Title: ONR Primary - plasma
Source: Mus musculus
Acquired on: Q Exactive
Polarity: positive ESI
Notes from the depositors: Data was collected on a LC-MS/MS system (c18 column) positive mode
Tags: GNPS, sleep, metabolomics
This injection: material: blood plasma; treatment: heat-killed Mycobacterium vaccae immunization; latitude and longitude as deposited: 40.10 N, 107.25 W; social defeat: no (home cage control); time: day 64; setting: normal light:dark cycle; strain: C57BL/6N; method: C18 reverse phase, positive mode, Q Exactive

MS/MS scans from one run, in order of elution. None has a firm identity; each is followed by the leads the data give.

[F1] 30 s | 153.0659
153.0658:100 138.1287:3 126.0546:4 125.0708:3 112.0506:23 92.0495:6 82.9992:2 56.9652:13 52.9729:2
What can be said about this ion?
Ion formula probably C7H9N2O2+.

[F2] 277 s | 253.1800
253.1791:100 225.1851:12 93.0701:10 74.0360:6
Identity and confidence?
C15H25O3+; most likely C15H24O3 as [M+H]+. No structure assigned. Confidence 0.72.
Peak formulas, by exact mass: m/z 93.0701 C7H9+ | m/z 225.1851 C14H25O2+ (CO lost) | m/z 253.1791 precursor

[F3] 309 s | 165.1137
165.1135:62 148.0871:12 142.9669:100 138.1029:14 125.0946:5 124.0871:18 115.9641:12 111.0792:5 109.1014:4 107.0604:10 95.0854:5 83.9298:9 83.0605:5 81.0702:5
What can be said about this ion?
C8H13N4+; most likely C8H12N4 as [M+H]+. No structure assigned.
